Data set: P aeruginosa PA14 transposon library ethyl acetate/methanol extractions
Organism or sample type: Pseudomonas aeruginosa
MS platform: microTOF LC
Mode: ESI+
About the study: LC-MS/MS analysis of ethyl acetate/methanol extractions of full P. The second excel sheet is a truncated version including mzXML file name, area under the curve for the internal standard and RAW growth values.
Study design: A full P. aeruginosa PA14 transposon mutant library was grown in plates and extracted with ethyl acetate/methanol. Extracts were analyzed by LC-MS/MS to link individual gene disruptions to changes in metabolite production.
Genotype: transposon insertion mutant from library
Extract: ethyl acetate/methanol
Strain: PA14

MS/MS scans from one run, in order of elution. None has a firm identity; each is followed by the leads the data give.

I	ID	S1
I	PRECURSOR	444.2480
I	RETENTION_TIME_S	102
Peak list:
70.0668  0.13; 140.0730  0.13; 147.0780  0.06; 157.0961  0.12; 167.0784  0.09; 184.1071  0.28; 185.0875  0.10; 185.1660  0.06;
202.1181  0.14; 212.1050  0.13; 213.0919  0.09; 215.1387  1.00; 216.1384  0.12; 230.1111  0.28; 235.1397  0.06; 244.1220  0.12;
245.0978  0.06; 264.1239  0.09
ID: Likely formula C19H33N5O7 ([M+H]+, ion C19H34N5O7+). (p = 0.89).
Annotated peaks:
  264.1239: C14H18NO4+
  244.1220: C12H14N5O+
  235.1397: C8H19N4O4+
  216.1384: C14H18NO+
  215.1387: C10H19N2O3+
  213.0919: C14H13O2+
  202.1181: C8H16N3O3+
  185.1660: C10H21N2O+
  184.1071: C8H14N3O2+
  157.0961: C7H13N2O2+
  147.0780: C5H11N2O3+
  70.0668: C4H8N+
Possible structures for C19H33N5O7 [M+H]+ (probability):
  CC(C)C(NC(=O)C1CCCN1C(=O)C(NC(=O)C(N)CCC(N)=O)C(C)O)C(=O)O (in silico), p=0.16
  none of these, p=0.84

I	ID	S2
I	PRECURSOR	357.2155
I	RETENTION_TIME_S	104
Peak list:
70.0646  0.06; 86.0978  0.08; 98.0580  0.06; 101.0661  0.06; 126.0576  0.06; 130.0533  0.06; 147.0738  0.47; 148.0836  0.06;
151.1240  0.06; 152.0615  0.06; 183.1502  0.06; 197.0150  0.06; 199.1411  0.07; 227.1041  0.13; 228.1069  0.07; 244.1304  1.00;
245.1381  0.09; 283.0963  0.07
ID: [M+H]+ of C16H28N4O5; a weak lead is Ile-Pro-Gln, CCC(C)C(N)C(=O)N1CCCC1C(=O)NC(CCC(N)=O)C(=O)O or something close to it. (p = 0.52).
Annotated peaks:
  183.1502: C10H19N2O+
  151.1240: C9H15N2+
  86.0978: C5H12N+
  70.0646: C4H8N+
Possible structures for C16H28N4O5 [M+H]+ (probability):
  Ile-Pro-Gln, CCC(C)C(N)C(=O)N1CCCC1C(=O)NC(CCC(N)=O)C(=O)O, p=0.38
  Leu-Pro-Gln, CC(C)CC(N)C(=O)N1CCCC1C(=O)NC(CCC(N)=O)C(=O)O, p=0.20
  none of these, p=0.42

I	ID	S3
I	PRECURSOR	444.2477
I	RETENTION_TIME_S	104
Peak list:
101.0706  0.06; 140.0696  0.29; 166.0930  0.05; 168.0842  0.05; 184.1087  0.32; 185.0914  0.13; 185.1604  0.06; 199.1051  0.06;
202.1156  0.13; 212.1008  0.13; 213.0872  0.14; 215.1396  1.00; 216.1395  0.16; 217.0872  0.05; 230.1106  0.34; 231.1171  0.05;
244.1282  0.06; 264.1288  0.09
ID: Likely formula C19H33N5O7 ([M+H]+, ion C19H34N5O7+). (p = 0.87).
Annotated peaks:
  264.1288: C8H18N5O5+
  244.1282: C10H18N3O4+
  217.0872: C13H13O3+
  216.1395: C14H18NO+
  215.1396: C10H19N2O3+
  213.0872: C9H13N2O4+
  199.1051: C4H15N4O5+
  185.0914: C8H13N2O3+
  184.1087: C8H14N3O2+
  140.0696: C7H10NO2+
  101.0706: C4H9N2O+
Possible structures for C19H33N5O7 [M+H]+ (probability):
  CC(C)C(NC(=O)C1CCCN1C(=O)C(NC(=O)C(N)CCC(N)=O)C(C)O)C(=O)O (in silico), p=0.14
  CC(C)C(NC(=O)C1CCCN1C(=O)C(CCC(N)=O)NC(=O)C(N)C(C)O)C(=O)O (in silico), p=0.03
  none of these, p=0.83

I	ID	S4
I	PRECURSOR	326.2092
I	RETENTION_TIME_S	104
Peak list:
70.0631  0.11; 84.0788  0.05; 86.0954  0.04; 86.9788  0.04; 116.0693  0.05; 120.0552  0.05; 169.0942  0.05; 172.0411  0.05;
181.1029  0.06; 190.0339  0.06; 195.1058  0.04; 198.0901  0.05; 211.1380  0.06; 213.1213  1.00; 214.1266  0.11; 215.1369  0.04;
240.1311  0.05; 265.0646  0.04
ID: [M+H]+ of C16H27N3O4; a weak lead is Ile-Pro-Pro, CCC(C)C(N)C(=O)N1CCCC1C(=O)N1CCCC1C(=O)O or something close to it. (p = 0.51).
Annotated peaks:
  213.1213: C10H17N2O3+
  198.0901: C13H12NO+
  181.1029: C14H13+
  172.0411: C10H6NO2+
  120.0552: C6H6N3+
  116.0693: C5H10NO2+
  86.0954: C5H12N+
Possible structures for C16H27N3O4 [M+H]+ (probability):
  Ile-Pro-Pro, CCC(C)C(N)C(=O)N1CCCC1C(=O)N1CCCC1C(=O)O, p=0.34
  Leu-Pro-Pro, CC(C)CC(N)C(=O)N1CCCC1C(=O)N1CCCC1C(=O)O, p=0.30
  none of these, p=0.36

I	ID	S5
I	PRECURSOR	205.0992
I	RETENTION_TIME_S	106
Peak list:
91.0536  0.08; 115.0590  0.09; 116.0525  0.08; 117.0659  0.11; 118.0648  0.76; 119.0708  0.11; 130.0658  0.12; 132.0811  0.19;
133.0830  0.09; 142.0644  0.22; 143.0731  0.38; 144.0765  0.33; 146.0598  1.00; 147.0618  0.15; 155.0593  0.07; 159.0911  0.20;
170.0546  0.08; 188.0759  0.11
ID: Likely Tryptophan, NC(Cc1c[nH]c2ccccc12)C(=O)O (C11H12N2O2, [M+H]+). (p = 0.70).
Annotated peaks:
  159.0911: C10H11N2+ tryptophan immonium
  155.0593: C10H7N2+
  146.0598: C9H8NO+
  142.0644: C10H8N+
  132.0811: C9H10N+
  130.0658: C9H8N+ indolylmethyl (quinolinium)
  118.0648: C8H8N+
  117.0659: C4H9N2O2+
  91.0536: C7H7+
Possible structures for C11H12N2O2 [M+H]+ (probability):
  Tryptophan, NC(Cc1c[nH]c2ccccc12)C(=O)O, p=0.70
  none of these, p=0.30

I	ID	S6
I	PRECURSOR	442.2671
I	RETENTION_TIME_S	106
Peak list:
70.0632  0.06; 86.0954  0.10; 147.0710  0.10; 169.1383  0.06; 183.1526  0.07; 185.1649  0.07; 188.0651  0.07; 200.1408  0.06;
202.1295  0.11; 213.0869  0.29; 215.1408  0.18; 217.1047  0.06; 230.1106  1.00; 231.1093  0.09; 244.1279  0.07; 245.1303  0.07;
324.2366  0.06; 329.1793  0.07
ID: Likely formula C20H35N5O6 ([M+H]+, ion C20H36N5O6+). A better scan would help confirm this. (p = 0.72).
Annotated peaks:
  329.1793: C14H25N4O5+
  231.1093: C8H15N4O4+
  213.0869: C9H13N2O4+
  202.1295: C7H16N5O2+
  188.0651: C6H10N3O4+
  185.1649: C10H21N2O+
  86.0954: C5H12N+
  70.0632: C4H8N+
Possible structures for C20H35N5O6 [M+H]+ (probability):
  CCC(C)C(N)C(=O)NC(C(=O)N1CCCC1C(=O)NC(CC(N)=O)C(=O)O)C(C)C (in silico), p=0.08
  CC(C)CC(N)C(=O)NC(C(=O)N1CCCC1C(=O)NC(CC(N)=O)C(=O)O)C(C)C (in silico), p=0.04
  none of these, p=0.88

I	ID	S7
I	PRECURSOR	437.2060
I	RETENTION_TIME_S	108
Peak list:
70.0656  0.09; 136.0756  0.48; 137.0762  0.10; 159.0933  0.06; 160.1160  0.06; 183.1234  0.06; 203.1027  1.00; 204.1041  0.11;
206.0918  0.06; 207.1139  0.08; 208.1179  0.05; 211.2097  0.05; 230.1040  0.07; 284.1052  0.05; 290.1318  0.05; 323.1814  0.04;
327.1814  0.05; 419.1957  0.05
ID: Likely formula C20H28N4O7 ([M+H]+, ion C20H29N4O7+). A better scan would help confirm this. (p = 0.89).
Annotated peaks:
  419.1957: C20H27N4O6+
  230.1040: C10H16NO5+
  208.1179: C8H18NO5+
  207.1139: C11H15N2O2+
  206.0918: C10H12N3O2+
  203.1027: C8H15N2O4+
  183.1234: C8H15N4O+
  159.0933: C10H11N2+
  136.0756: C8H10NO+
  70.0656: C4H8N+
Possible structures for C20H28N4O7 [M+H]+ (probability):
  CC(NC(=O)C(N)Cc1ccc(O)cc1)C(=O)N1CCCC1C(=O)NC(CO)C(=O)O (in silico), p=0.08
  CC(N)C(=O)NC(Cc1ccc(O)cc1)C(=O)N1CCCC1C(=O)NC(CO)C(=O)O (in silico), p=0.05
  none of these, p=0.87

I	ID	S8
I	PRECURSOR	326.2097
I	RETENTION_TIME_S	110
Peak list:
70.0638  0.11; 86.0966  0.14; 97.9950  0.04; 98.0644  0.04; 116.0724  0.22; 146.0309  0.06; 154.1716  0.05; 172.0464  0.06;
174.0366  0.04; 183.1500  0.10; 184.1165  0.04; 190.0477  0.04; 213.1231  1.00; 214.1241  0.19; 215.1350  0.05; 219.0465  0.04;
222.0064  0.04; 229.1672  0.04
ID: Ion formula probably C16H28N3O4+. A better scan would help confirm this. (p = 0.65).
Annotated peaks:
  213.1231: C10H17N2O3+
  183.1500: C10H19N2O+
  116.0724: C5H10NO2+
  86.0966: C5H12N+
  70.0638: C4H8N+
Possible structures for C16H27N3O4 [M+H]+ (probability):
  Ile-Pro-Pro, CCC(C)C(N)C(=O)N1CCCC1C(=O)N1CCCC1C(=O)O, p=0.22
  Leu-Pro-Pro, CC(C)CC(N)C(=O)N1CCCC1C(=O)N1CCCC1C(=O)O, p=0.21
  none of these, p=0.57

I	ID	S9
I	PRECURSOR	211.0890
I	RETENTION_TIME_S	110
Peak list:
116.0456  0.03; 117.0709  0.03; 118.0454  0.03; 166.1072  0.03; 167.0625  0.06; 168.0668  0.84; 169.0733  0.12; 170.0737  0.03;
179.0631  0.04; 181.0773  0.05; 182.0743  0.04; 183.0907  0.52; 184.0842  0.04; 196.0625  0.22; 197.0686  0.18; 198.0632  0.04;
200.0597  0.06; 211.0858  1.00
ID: Likely Pyocyanin, C[n+]1c2ccccc2nc2c([O-])cccc21 (C13H10N2O, [M+H]+). (p = 0.87).
Annotated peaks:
  211.0858: precursor
  197.0686: C12H9N2O+
  183.0907: C12H11N2+
  181.0773: C12H9N2+
Possible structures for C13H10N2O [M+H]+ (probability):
  Pyocyanin, C[n+]1c2ccccc2nc2c([O-])cccc21, p=0.87
  none of these, p=0.13

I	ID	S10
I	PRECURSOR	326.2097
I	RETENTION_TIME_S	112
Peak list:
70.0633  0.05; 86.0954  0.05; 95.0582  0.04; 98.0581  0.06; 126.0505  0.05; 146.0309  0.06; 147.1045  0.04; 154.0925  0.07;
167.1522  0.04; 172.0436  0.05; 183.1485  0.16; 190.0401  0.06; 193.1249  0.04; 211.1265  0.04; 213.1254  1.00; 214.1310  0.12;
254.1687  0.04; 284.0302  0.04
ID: Ion formula probably C16H28N3O4+. A better scan would help confirm this. (p = 0.66).
Annotated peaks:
  183.1485: C10H19N2O+
  86.0954: C5H12N+
  70.0633: C4H8N+
Possible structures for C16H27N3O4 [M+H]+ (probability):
  Ile-Pro-Pro, CCC(C)C(N)C(=O)N1CCCC1C(=O)N1CCCC1C(=O)O, p=0.22
  Leu-Pro-Pro, CC(C)CC(N)C(=O)N1CCCC1C(=O)N1CCCC1C(=O)O, p=0.21
  none of these, p=0.57

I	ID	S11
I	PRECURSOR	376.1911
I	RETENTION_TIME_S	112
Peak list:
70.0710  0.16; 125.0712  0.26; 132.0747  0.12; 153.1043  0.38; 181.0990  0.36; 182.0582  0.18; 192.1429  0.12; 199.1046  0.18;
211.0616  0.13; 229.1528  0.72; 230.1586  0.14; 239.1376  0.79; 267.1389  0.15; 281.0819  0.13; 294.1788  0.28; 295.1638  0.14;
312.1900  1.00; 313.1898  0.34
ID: Ion formula probably C19H26N3O5+. A better scan would help confirm this. (p = 0.69).
Annotated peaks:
  295.1638: C15H23N2O4+
  294.1788: C15H24N3O3+
  267.1389: C18H19O2+
  239.1376: C12H19N2O3+
  229.1528: C11H21N2O3+
  211.0616: C10H11O5+
  182.0582: C12H8NO+
  125.0712: C6H9N2O+
Possible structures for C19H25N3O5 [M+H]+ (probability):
  Pro-Tyr-Pro, O=C(NC(Cc1ccc(O)cc1)C(=O)N1CCCC1C(=O)O)C1CCCN1, p=0.24
  none of these, p=0.76

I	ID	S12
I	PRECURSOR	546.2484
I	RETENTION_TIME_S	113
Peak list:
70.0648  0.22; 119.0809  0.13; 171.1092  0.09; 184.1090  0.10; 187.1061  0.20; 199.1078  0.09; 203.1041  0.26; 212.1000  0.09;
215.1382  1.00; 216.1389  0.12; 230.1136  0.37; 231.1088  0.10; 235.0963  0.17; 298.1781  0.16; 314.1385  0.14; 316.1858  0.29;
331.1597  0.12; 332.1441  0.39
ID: Likely formula C22H35N5O11 ([M+H]+, ion C22H36N5O11+). A better scan would help confirm this. (p = 0.91).
Annotated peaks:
  231.1088: C8H15N4O4+
  230.1136: C9H16N3O4+
  215.1382: C10H19N2O3+
  203.1041: C8H15N2O4+
  199.1078: C9H15N2O3+
  184.1090: C8H14N3O2+
  119.0809: C4H11N2O2+
  70.0648: C4H8N+
Possible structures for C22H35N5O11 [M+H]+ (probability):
  CC(C)C(NC(=O)C(N)CC(=O)O)C(=O)N1CCCC1C(=O)NC(CO)C(=O)NC(CCC(=O)O)C(=O)O (in silico), p=0.19
  none of these, p=0.81

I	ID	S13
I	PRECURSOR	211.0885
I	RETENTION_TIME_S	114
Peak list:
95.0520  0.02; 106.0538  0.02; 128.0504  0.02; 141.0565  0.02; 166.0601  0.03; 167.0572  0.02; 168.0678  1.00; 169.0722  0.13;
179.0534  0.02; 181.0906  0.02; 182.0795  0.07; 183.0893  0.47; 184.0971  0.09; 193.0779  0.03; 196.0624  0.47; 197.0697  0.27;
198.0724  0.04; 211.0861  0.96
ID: Likely Pyocyanin, C[n+]1c2ccccc2nc2c([O-])cccc21 (C13H10N2O, [M+H]+). (p = 0.89).
Annotated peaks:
  211.0861: precursor
  197.0697: C12H9N2O+
Possible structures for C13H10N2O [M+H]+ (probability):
  Pyocyanin, C[n+]1c2ccccc2nc2c([O-])cccc21, p=0.89
  none of these, p=0.11

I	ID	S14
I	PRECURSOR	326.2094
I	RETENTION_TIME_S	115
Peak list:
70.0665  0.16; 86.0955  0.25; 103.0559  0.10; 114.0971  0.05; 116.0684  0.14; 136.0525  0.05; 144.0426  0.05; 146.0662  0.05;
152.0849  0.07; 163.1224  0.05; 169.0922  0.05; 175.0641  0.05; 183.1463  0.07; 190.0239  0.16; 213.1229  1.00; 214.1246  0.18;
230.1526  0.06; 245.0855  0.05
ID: Ion formula probably C16H28N3O4+. (p = 0.65).
Annotated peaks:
  213.1229: C10H17N2O3+
  163.1224: C10H15N2+
  144.0426: C9H6NO+
  103.0559: C8H7+
  86.0955: C5H12N+
  70.0665: C4H8N+
Possible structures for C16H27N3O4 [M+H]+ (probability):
  Ile-Pro-Pro, CCC(C)C(N)C(=O)N1CCCC1C(=O)N1CCCC1C(=O)O, p=0.31
  Leu-Pro-Pro, CC(C)CC(N)C(=O)N1CCCC1C(=O)N1CCCC1C(=O)O, p=0.25
  none of these, p=0.44

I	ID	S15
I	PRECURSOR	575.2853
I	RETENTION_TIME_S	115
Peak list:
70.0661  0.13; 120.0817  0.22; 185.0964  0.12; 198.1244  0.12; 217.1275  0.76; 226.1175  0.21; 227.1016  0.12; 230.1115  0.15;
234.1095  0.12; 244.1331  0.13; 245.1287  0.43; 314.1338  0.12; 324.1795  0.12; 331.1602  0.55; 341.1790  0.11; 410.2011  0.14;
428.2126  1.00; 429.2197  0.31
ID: [M+H]+ of C27H38N6O8; a weak lead is NC(=O)CCC(NC(=O)C1CCCN1C(=O)C1CCCN1C(=O)C(N)Cc1ccccc1)C(=O)NC(CO)C(=O)O or something close to it. A better scan would help confirm this. (p = 0.69).
Annotated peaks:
  245.1287: C14H17N2O2+
  244.1331: C15H18NO2+
  234.1095: C8H16N3O5+
  226.1175: C10H16N3O3+
  217.1275: C8H17N4O3+
  198.1244: C9H16N3O2+
  185.0964: C13H13O+
  120.0817: C8H10N+
  70.0661: C4H8N+
Possible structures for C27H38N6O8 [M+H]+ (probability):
  NC(=O)CCC(NC(=O)C1CCCN1C(=O)C1CCCN1C(=O)C(N)Cc1ccccc1)C(=O)NC(CO)C(=O)O, p=0.69
  none of these, p=0.31
